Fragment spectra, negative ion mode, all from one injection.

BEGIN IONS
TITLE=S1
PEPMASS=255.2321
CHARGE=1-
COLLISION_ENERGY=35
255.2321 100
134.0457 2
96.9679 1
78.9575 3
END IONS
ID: Composition C16H31O2-; not identified further. It comes off at 2.1 min.

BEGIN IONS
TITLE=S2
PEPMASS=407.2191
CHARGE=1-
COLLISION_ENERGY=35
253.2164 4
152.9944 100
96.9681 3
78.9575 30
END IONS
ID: Ion formula probably C19H36O7P-. The call may need more than this one scan. It comes off at 1.8 min.

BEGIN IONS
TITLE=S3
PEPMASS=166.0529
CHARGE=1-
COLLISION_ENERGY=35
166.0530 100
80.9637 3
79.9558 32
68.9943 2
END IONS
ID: Reads as inorganic or metal-containing ion. A better scan would help confirm this. It comes off at 0.2 min.

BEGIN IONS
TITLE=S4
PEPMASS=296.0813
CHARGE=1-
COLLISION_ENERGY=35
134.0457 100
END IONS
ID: [M-H]- of C11H15N5O3S; probably 5'-methylthioadenosine, CSCC1OC(n2cnc3c(N)ncnc32)C(O)C1O or a near isomer. It comes off at 2.3 min.
Ranked candidates for C11H15N5O3S [M-H]-: 5'-methylthioadenosine, CSCC1OC(n2cnc3c(N)ncnc32)C(O)C1O, p=22%; CSC1C(O)C(CO)OC1n1cnc2c(N)ncnc21, p=4%; something else, p=74%

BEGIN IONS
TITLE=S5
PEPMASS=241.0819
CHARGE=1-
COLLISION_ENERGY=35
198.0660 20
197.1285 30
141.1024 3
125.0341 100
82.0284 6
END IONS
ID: Ion formula probably C10H13N2O5-. A better scan would help confirm this. It comes off at 2.5 min.

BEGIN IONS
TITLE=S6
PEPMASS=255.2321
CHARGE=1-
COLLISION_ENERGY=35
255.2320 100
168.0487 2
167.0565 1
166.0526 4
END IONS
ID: C16H31O2-; most likely C16H32O2 as [M-H]-. No structure assigned. It comes off at 0.9 min.

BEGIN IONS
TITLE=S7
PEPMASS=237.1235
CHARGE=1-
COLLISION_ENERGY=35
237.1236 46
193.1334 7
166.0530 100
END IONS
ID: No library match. Tentative formulas, best first: C12H17N2O3- 0.84. If right, neutral C12H18N2O3, [M-H]-. It comes off at 0.3 min.

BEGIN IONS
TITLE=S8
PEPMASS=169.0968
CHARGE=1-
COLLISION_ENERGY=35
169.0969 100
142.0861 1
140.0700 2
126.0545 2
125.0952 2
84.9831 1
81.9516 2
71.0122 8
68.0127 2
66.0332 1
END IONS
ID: Ion formula probably C8H13N2O2-. The call may need more than this one scan. It comes off at 0.2 min.

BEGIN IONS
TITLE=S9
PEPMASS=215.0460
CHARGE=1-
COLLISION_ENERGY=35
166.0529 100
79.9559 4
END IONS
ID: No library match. Tentative formulas, best first: C11H7N2O3- 0.66. If right, neutral C11H8N2O3, [M-H]-. It comes off at 0.9 min.

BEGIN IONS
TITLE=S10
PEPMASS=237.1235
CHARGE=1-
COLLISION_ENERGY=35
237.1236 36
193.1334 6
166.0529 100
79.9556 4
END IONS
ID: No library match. Tentative formulas, best first: C12H17N2O3- 0.89. If right, neutral C12H18N2O3, [M-H]-. It comes off at 1.1 min.

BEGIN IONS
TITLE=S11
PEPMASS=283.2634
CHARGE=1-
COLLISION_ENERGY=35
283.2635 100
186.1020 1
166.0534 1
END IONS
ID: Composition C18H35O2-; not identified further. A better scan would help confirm this. It comes off at 0.6 min.

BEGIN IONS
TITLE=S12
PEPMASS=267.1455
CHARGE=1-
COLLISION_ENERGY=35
267.1454 32 C12H19N4O3- precursor
223.1554 70 C11H19N4O- loss of CO2
206.1287 21 C11H16N3O- loss of CH3NO2
154.0608 7 C6H8N3O2-
141.1018 15
130.0858 100
110.0709 15
108.0551 24
81.0443 21
80.0364 9 CH6NO3-
END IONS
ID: [M-H]- of C12H20N4O3; a weak lead is Histidinyl-Isoleucine, CCC(C)C(NC(=O)C(N)Cc1c[nH]cn1)C(=O)O or something close to it. Likely class: Carboxylic acids and derivatives. It comes off at 2.2 min.
Ranked candidates for C12H20N4O3 [M-H]-: Histidinyl-Leucine, CC(C)CC(NC(=O)C(N)Cc1c[nH]cn1)C(=O)O, p=11%; Histidinyl-Isoleucine, CCC(C)C(NC(=O)C(N)Cc1c[nH]cn1)C(=O)O, p=8%; something else, p=81%

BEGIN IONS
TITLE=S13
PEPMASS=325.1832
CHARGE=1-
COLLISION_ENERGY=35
325.1834 100 C18H29O3S- precursor
216.0085 1
197.0262 1 C9H9O3S-
184.0188 1 C8H8O3S-•
183.0106 7 C8H7O3S-
59.0125 1
END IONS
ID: [M-H]- of C18H30O3S; a weak lead is 4-dodecan-6-ylbenzenesulfonic acid, CCCCCCC(CCCCC)c1ccc(S(=O)(=O)O)cc1 or something close to it. It comes off at 1.5 min.
Ranked candidates for C18H30O3S [M-H]-: 4-dodecan-3-ylbenzenesulfonic acid, CCCCCCCCCC(CC)c1ccc(S(=O)(=O)O)cc1, p=30%; 4-dodecan-2-ylbenzenesulfonic acid, CCCCCCCCCCC(C)c1ccc(S(=O)(=O)O)cc1, p=9%; 4-dodecan-6-ylbenzenesulfonic acid, CCCCCCC(CCCCC)c1ccc(S(=O)(=O)O)cc1, p=3%; 4-(4,6,8-trimethylnonan-3-yl)benzenesulfonic acid, CCC(c1ccc(S(=O)(=O)O)cc1)C(C)CC(C)CC(C)C, p=3%; something else, p=55%

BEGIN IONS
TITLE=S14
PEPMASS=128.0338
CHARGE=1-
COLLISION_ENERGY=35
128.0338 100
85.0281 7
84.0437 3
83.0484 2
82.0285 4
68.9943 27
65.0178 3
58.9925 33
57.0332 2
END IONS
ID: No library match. No confident formula. Losses from the precursor: HNCO to 85.0281, CO2 to 84.0437, CH2O2 to 82.0285. It comes off at 1.0 min.

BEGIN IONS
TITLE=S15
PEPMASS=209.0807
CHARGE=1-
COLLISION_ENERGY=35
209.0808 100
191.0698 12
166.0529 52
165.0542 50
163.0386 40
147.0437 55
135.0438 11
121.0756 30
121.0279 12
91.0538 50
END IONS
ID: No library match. No confident formula. Losses from the precursor: H2O to 191.0698, C2H6O to 163.0386. It comes off at 2.2 min.

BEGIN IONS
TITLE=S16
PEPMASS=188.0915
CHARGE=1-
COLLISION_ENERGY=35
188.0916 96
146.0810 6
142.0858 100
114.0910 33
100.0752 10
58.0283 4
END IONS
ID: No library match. No confident formula. Losses from the precursor: CH2O2 to 142.0858, C2H2O3 to 114.0910. By mass alone: 146.0810 C6H12NO3-. It comes off at 2.6 min.

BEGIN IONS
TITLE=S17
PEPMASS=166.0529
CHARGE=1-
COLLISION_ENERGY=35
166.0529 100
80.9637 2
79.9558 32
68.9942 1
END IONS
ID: Reads as inorganic or metal-containing ion. A better scan would help confirm this. It comes off at 1.0 min.

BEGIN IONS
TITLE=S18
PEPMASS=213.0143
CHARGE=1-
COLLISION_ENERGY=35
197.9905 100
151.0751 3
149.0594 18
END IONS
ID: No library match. Tentative formulas, best first: C7H5N2O6- 0.87. If right, neutral C7H6N2O6, [M-H]-. It comes off at 1.9 min.

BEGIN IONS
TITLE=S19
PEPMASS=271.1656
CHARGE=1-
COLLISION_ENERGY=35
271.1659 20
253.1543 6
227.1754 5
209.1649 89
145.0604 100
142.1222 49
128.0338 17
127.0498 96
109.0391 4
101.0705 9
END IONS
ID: Composition C13H23N2O4-; not identified further. It comes off at 1.9 min.

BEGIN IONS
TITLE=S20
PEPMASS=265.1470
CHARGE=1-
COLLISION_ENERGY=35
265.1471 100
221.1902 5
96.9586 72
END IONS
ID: C12H25O4S-; most likely C12H26O4S as [M-H]-. No structure assigned. It comes off at 1.6 min.

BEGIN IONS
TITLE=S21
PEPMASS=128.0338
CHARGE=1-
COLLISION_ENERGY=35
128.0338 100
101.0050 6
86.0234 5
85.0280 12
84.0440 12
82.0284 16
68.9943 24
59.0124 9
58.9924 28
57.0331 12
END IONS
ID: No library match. No confident formula. Losses from the precursor: C2H2O to 86.0234, HNCO to 85.0280, CO2 to 84.0440, CH2O2 to 82.0284. By mass alone: 86.0234 C3H4NO2-. It comes off at 2.4 min.

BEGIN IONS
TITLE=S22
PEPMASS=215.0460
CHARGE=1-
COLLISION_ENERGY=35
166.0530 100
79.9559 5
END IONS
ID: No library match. Tentative formulas, best first: C11H7N2O3- 0.68. If right, neutral C11H8N2O3, [M-H]-. It comes off at 0.4 min.

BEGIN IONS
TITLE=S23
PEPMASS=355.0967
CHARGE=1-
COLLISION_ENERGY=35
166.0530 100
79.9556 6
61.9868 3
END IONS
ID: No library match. Tentative formulas, best first: C15H19N2O6S- 0.36. It comes off at 1.0 min.

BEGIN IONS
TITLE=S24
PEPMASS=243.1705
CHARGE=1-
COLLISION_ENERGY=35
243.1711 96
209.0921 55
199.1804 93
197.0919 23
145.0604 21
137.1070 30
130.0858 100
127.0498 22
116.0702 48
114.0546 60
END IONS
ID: C12H23N2O3-; most likely C12H24N2O3 as [M-H]-. No structure assigned. The spectrum may be mixed. It comes off at 1.9 min.

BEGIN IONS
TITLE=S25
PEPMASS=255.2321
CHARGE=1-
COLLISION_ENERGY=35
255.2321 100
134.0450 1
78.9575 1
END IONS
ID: C16H31O2-; most likely C16H32O2 as [M-H]-. No structure assigned. It comes off at 2.5 min.

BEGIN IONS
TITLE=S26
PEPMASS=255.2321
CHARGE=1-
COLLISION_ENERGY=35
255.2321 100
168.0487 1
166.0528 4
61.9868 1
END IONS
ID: Ion formula probably C16H31O2-. A better scan would help confirm this. It comes off at 0.1 min.

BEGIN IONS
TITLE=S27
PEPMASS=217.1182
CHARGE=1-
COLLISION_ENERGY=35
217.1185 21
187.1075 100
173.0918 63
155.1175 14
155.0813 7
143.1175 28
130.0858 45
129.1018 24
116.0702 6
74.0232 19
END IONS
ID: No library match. No confident formula. Losses from the precursor: CH2O to 187.1075, C2H2O3 to 143.1175. It comes off at 2.8 min.

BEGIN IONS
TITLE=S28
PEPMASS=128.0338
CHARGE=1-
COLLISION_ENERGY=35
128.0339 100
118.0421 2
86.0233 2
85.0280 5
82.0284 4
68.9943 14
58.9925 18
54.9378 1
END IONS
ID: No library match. No confident formula. Losses from the precursor: HNCO to 85.0280, CH2O2 to 82.0284. It comes off at 0.1 min.

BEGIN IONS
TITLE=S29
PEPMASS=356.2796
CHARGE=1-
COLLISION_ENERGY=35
255.2323 100 C16H31O2-
237.2780 16
207.0739 13
162.1895 12
135.1064 14 C9H13N-•
59.0123 17
END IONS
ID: Ion formula probably C20H38NO4-. It comes off at 1.6 min.

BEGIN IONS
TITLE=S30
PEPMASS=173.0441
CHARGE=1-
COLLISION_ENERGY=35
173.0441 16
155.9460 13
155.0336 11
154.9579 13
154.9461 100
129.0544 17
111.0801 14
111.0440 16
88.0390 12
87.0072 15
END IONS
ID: Ion formula probably C7H9O5-. The call may need more than this one scan. Some main peaks are unassigned, so the spectrum may be mixed. The spectrum may be mixed. It comes off at 0.1 min.

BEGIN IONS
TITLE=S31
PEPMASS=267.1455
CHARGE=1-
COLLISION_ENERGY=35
267.1456 44 C12H19N4O3- precursor
223.1555 84 C11H19N4O- loss of CO2
206.1288 25 C11H16N3O- loss of CH3NO2
169.0969 13 C8H13N2O2- loss of C4H6N2O
154.0608 17 C6H8N3O2-
141.1019 14
130.0858 100
110.0709 40
108.0552 24
81.0443 24
END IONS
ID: [M-H]- of C12H20N4O3; a weak lead is Histidinyl-Isoleucine, CCC(C)C(NC(=O)C(N)Cc1c[nH]cn1)C(=O)O or something close to it. Likely class: Carboxylic acids and derivatives. It comes off at 2.7 min.
Ranked candidates for C12H20N4O3 [M-H]-: Histidinyl-Leucine, CC(C)CC(NC(=O)C(N)Cc1c[nH]cn1)C(=O)O, p=11%; Histidinyl-Isoleucine, CCC(C)C(NC(=O)C(N)Cc1c[nH]cn1)C(=O)O, p=8%; something else, p=81%

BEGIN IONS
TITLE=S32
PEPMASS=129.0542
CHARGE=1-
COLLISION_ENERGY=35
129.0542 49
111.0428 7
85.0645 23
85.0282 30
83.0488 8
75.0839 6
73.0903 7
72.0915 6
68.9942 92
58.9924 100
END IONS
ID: Ion formula probably C6H9O3-. It comes off at 2.0 min.

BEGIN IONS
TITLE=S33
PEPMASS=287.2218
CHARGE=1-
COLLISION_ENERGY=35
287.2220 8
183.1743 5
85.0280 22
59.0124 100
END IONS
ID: Composition C16H31O4-; not identified further. It comes off at 1.7 min.

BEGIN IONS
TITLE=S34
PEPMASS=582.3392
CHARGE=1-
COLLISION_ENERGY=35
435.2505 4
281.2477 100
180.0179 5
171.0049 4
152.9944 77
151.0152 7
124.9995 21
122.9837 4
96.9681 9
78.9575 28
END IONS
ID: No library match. Tentative formulas, best first: C29H48N3O9- 0.10. It comes off at 1.8 min.

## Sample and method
Source: Saccharomyces cerevisiae
Mass spectrometer: Thermo Q Exactive Orbitrap
Material: yeast cells
Extract: 80% methanol
Medium: yeast Synthetic Complete Medium
Genotype: wild type
Title: A pathogenic role for histone H3 copper reductase activity in a yeast model of Friedreich’s Ataxia
Repository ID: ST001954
